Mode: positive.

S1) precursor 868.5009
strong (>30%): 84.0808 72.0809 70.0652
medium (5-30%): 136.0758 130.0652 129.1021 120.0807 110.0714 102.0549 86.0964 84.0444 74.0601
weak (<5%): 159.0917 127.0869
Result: By mass alone: 136.0758 C8H10NO+, 130.0652 C9H8N+, 129.1021 C6H13N2O+, 120.0807 C8H10N+, 110.0714 C5H8N3+, 102.0549 C4H8NO2+, 86.0964 C5H12N+, 84.0808 C5H10N+, 84.0444 C4H6NO+, 74.0601 C3H8NO+, 72.0809 C4H10N+, 70.0652 C4H8N+. Commonly read as 120.0807 (phenylalanine immonium), 110.0714 (histidine immonium), 86.0964 (leucine or isoleucine immonium), though other structures fit. It comes off at 460 s.

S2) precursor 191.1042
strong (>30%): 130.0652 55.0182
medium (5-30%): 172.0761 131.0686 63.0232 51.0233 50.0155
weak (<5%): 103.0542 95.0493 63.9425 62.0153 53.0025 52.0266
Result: By mass alone: 130.0652 C9H8N+, 55.0182 C3H3O+, 51.0233 C4H3+. Commonly read as 130.0652 (indole methylene), though other structures fit. It comes off at 481 s.

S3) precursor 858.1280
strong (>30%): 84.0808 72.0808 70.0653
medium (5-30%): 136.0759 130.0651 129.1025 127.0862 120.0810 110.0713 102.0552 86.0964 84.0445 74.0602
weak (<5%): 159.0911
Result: By mass alone: 136.0759 C8H10NO+, 130.0651 C9H8N+, 129.1025 C6H13N2O+, 120.0810 C8H10N+, 110.0713 C5H8N3+, 102.0552 C4H8NO2+, 86.0964 C5H12N+, 84.0808 C5H10N+, 84.0445 C4H6NO+, 74.0602 C3H8NO+, 72.0808 C4H10N+, 70.0653 C4H8N+. Commonly read as 136.0759 (tyrosine immonium), 120.0810 (phenylalanine immonium), 110.0713 (histidine immonium), though other structures fit. It comes off at 457 s.

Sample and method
Organism: Homo sapiens
Acquired on: Q Exactive
Study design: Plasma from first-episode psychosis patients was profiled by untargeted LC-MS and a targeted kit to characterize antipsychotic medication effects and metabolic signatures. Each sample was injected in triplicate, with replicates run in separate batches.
Material: plasma
Clinical group: first episode psychosis
Project: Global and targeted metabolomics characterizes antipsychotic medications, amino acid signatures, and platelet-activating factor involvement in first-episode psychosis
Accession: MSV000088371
